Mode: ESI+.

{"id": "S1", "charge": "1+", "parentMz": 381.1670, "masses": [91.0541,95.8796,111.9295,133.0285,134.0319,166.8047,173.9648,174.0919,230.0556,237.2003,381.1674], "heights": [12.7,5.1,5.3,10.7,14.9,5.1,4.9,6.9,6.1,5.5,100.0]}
Ion formula C21H26NaO5+; adduct and structure open. Another ion of the same compound would help confirm this. RT = 440 s

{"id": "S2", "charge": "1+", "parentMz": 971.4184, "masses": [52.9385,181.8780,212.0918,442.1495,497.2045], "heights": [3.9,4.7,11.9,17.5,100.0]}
[2M+Na]+ of C28H30N2O5; best candidate, uncertain: C=C(C)COc1ccc2c(C)c(CCC(=O)N3CC4CC(C3)c3cccc(=O)n3C4)c(=O)oc2c1. Another ion of the same compound would help confirm this. (p = 0.54). RT = 440 s

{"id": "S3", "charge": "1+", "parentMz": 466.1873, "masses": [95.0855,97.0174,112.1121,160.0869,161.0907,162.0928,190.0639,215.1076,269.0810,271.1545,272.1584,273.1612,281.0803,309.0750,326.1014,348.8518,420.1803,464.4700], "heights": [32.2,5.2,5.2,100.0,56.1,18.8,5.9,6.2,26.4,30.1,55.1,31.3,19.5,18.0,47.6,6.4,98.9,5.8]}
Small ions: 160.0869 C9H10N3+, 112.1121 C7H14N+, 95.0855 C7H11+. RT = 441 s

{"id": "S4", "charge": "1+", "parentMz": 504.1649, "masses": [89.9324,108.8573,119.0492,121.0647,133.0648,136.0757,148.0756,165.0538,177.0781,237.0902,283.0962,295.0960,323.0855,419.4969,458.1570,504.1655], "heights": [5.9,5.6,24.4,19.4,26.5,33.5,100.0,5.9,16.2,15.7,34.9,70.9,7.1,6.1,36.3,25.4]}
[M+H]+ of C28H25NO8, probably COc1ccc(-c2cc(=O)oc3c(C)c(OCC(=O)NC(Cc4ccc(O)cc4)C(=O)O)ccc23)cc1. Class: Neoflavonoids. (p = 0.90). RT = 441 s.
Chance of each structure for C28H25NO8 [M+H]+: COc1ccc(-c2cc(=O)oc3c(C)c(OCC(=O)NC(Cc4ccc(O)cc4)C(=O)O)ccc23)cc1: 90% | not listed: 10%

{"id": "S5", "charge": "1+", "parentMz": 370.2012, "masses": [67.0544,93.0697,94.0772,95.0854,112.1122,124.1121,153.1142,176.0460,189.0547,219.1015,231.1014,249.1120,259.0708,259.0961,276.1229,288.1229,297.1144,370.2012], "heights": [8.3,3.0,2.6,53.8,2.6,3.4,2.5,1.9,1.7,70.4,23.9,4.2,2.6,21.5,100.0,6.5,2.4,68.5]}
Best ion formula, uncertain: C22H28NO4+. (p = 0.80). RT = 442 s

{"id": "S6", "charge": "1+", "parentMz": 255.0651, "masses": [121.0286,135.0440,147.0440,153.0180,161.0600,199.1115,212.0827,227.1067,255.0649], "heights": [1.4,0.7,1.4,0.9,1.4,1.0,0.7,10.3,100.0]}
Best ion formula, uncertain: C15H11O4+. RT = 442 s

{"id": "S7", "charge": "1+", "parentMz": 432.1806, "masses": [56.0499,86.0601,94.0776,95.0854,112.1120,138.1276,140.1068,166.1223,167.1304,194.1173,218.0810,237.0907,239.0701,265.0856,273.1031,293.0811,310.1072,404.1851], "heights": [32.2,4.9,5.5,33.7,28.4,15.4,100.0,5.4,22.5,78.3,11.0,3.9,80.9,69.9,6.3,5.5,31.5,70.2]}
Best ion formula, uncertain: C26H26NO5+. (p = 0.56). RT = 443 s

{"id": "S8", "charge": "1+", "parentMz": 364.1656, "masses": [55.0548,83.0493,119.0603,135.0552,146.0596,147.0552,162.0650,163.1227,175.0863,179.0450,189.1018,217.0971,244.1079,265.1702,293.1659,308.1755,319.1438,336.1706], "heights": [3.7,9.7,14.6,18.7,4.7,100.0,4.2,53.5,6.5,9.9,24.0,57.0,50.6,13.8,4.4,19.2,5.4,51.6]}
Ranked ion formulas (unconfirmed): C21H22N3O3+, score 0.85. The first would be C21H21N3O3 as [M+H]+. Mass differences fit CO to 336.1706. Small ions: 163.1227 C10H15N2+, 119.0603 C7H7N2+, 83.0493 C5H7O+. RT = 444 s

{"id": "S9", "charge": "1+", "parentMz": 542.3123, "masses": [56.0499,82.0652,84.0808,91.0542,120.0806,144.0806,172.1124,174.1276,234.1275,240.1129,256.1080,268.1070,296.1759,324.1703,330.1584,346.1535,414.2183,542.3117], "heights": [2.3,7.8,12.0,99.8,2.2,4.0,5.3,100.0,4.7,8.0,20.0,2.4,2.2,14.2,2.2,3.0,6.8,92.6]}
Likely CC(C)CC(C(=O)NC1CCN(Cc2ccccc2)CC1)N1C(=O)N2CCc3c([nH]c4ccccc34)C2(C)C1=O or a close isomer (C32H39N5O3, [M+H]+). Class: Carboxylic acids and derivatives. (p = 0.81). RT = 444 s.
Chance of each structure for C32H39N5O3 [M+H]+: CC(C)CC(C(=O)NC1CCN(Cc2ccccc2)CC1)N1C(=O)N2CCc3c([nH]c4ccccc34)C2(C)C1=O: 81% | not listed: 19%

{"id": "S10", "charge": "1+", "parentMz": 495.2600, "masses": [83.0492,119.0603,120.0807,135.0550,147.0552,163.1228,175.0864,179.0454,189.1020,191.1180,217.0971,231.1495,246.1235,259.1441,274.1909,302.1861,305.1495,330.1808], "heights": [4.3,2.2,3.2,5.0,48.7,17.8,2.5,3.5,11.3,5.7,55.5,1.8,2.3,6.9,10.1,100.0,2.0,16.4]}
Likely CCC(C)C(NC(=O)N1c2ccccc2NC(=O)C1C(C)C)C(=O)NC(Cc1ccccc1)C(=O)O or a close isomer (C27H34N4O5, [M+H]+). Class: Carboxylic acids and derivatives. (p = 0.81). RT = 445 s

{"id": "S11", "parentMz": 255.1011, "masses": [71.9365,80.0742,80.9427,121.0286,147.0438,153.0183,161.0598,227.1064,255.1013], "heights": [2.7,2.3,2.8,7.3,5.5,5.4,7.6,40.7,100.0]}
Best ion formula, uncertain: C16H15O3+. (p = 0.66). RT = 447 s

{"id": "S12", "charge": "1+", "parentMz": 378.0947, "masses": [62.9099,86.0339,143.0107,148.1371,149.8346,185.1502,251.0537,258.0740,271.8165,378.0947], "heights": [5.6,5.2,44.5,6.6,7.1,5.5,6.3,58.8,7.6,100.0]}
Likely formula C19H17NO6 ([M+Na]+, ion C19H17NNaO6+). Another ion of the same compound would help confirm this. (p = 0.86). RT = 448 s

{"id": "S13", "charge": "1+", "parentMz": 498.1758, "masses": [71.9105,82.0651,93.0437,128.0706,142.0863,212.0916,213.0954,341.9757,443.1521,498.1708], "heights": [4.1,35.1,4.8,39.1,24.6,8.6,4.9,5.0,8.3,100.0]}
Ranked ion formulas (unconfirmed): C26H28NO9+, score 0.81. Small ions: 142.0863 C7H12NO2+, 128.0706 C6H10NO2+, 82.0651 C5H8N+. RT = 451 s

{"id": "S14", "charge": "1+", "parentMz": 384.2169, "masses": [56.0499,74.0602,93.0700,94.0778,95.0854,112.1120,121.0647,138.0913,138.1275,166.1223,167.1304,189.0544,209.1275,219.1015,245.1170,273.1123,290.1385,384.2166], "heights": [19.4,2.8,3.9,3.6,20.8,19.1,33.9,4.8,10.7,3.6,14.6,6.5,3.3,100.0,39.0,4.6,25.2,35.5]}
Likely formula C23H29NO4 ([M+H]+, ion C23H30NO4+). Class: Coumarins and derivatives. (p = 0.78). RT = 452 s

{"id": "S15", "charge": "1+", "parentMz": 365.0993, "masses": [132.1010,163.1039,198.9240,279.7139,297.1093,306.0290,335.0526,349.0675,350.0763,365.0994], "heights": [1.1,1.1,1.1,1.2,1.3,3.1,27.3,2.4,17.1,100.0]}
[M+Na]+ of C19H18O6; a weak lead is 6-Demethoxytangeretin, COc1ccc(-c2cc(=O)c3c(OC)cc(OC)c(OC)c3o2)cc1 or something close to it. (p = 0.60). RT = 455 s.
Chance of each structure for C19H18O6 [M+Na]+: Scutellarein tetramethyl ether, COc1ccc(-c2cc(=O)c3c(OC)c(OC)c(OC)cc3o2)cc1: 30% | 6-Demethoxytangeretin, COc1ccc(-c2cc(=O)c3c(OC)cc(OC)c(OC)c3o2)cc1: 7% | not listed: 63%

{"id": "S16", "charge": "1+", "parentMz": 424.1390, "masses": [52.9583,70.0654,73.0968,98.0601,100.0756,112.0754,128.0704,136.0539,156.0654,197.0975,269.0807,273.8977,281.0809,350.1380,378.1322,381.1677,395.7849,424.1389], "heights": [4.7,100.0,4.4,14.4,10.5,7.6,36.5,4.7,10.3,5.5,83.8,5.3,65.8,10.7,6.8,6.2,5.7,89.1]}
Likely COc1cccc(C=C2Oc3cc(OCC(=O)N4CCCC4C(=O)O)ccc3C2=O)c1 or a close isomer (C23H21NO7, [M+H]+). Class: Aurone flavonoids. (p = 0.88). RT = 455 s.
Chance of each structure for C23H21NO7 [M+H]+: COc1cccc(C=C2Oc3cc(OCC(=O)N4CCCC4C(=O)O)ccc3C2=O)c1: 18% | COc1ccc(C=C2Oc3cc(OCC(=O)N4CCCC4C(=O)O)ccc3C2=O)cc1: 11% | COc1ccc(-c2cc(=O)oc3cc(OCC(=O)N4CCCC4C(=O)O)ccc23)cc1 (in silico): 5% | not listed: 66%

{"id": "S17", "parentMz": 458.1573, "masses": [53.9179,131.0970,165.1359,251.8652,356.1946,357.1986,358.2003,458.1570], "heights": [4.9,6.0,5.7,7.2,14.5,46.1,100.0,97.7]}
Best ion formula, uncertain: C25H25NNaO6+. Another ion of the same compound would help confirm this. Some main peaks are unassigned, so the spectrum may be mixed. RT = 456 s

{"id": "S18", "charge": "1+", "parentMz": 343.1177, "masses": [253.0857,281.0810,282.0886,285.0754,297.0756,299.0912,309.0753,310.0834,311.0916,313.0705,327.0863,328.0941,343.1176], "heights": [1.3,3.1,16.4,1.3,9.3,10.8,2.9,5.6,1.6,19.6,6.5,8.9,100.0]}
Likely formula C19H18O6 ([M+H]+, ion C19H19O6+). (p = 1.00). RT = 457 s.
Chance of each structure for C19H18O6 [M+H]+: zapotin, COc1cccc(OC)c1-c1cc(=O)c2c(OC)c(OC)ccc2o1: 11% | not listed: 89%

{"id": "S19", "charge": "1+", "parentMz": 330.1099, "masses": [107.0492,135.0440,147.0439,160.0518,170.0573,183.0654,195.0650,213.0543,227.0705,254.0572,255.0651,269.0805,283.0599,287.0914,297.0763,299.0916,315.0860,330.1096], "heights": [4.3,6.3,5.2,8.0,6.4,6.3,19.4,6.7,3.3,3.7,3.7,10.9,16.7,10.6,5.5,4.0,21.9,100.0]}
Ranked ion formulas (unconfirmed): C14H21NO6P+, score 0.60. The first would be C14H20NO6P as [M+H]+. Small ions: 107.0492 C7H7O+. RT = 458 s

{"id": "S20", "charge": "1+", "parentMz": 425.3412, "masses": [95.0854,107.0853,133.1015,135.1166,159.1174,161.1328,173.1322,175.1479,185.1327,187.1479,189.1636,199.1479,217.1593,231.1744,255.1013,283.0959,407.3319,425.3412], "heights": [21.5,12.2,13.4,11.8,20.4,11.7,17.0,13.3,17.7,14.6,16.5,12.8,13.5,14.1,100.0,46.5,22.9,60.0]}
Best ion formula, uncertain: C29H45O2+. (p = 0.79). RT = 460 s

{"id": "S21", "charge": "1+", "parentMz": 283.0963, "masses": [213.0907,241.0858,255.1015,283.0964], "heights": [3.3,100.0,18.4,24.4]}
Likely formula C17H14O4 ([M+H]+, ion C17H15O4+). (p = 0.80). RT = 460 s.
Chance of each structure for C17H16O5 [M+H-H2O]+: Cc1oc2cc3oc(=O)c(CCC(=O)O)c(C)c3cc2c1C: 11% | not listed: 89%

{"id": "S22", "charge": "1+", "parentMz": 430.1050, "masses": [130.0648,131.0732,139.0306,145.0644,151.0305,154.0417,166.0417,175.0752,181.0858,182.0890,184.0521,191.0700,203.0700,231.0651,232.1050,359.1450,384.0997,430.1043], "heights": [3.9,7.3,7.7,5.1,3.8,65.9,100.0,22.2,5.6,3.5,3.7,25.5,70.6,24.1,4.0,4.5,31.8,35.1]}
[M+H]+ of C22H20ClNO6; a weak lead is Cc1c(C)c2ccc(OCC(=O)NC(Cc3ccc(Cl)cc3)C(=O)O)cc2oc1=O or something close to it. (p = 0.52). RT = 462 s.
Chance of each structure for C22H20ClNO6 [M+H]+: Cc1c(C)c2ccc(OCC(=O)NC(Cc3ccc(Cl)cc3)C(=O)O)cc2oc1=O: 31% | CCc1cc(=O)oc2cc(OCC(=O)NC(Cc3ccc(Cl)cc3)C(=O)O)ccc12: 12% | not listed: 57%

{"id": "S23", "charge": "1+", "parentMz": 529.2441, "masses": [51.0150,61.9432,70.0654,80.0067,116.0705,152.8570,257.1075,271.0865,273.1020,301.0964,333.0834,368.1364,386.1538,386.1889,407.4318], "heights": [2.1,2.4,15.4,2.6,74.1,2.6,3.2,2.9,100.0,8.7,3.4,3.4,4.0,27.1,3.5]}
Likely CC(C)CC(NC(=O)C1Cc2c([nH]c3ccccc23)C2c3ccccc3C(=O)N12)C(=O)N1CCCC1C(=O)O or a close isomer (C30H32N4O5, [M+H]+). Class: Carboxylic acids and derivatives. (p = 0.90). RT = 464 s.
Chance of each structure for C30H32N4O5 [M+H]+: CC(C)CC(NC(=O)C1Cc2c([nH]c3ccccc23)C2c3ccccc3C(=O)N12)C(=O)N1CCCC1C(=O)O: 26% | CCC(C)C(NC(=O)C1Cc2c([nH]c3ccccc23)C2c3ccccc3C(=O)N12)C(=O)N1CCCC1C(=O)O: 22% | not listed: 52%

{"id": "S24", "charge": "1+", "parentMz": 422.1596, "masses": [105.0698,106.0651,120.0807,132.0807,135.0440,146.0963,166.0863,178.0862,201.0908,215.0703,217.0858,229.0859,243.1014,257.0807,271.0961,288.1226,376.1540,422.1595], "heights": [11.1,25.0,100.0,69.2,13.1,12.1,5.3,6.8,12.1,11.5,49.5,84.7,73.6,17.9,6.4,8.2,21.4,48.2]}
Likely CC(Oc1ccc2c3c(c(=O)oc2c1)CCC3)C(=O)NC(Cc1ccccc1)C(=O)O or a close isomer (C24H23NO6, [M+H]+). Class: Carboxylic acids and derivatives. (p = 0.88). RT = 465 s.
Chance of each structure for C24H23NO6 [M+H]+: CC(Oc1ccc2c3c(c(=O)oc2c1)CCC3)C(=O)NC(Cc1ccccc1)C(=O)O: 30% | not listed: 70%

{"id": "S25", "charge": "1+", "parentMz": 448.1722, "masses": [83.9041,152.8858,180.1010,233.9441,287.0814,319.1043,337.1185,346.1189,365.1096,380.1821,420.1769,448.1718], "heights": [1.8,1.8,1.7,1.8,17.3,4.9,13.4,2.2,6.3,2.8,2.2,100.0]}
Best ion formula, uncertain: C24H27NNaO6+. Another ion of the same compound would help confirm this. RT = 465 s

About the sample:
Instrument: Q Exactive
Preparation in this study: Natural product library mixture, with and without UV exposure, analysed by LC-MS on a Q Exactive.
Treatment: no UV (control)
Material: natural products mixture
Study: NIH Natural products mixture exposed to UV light
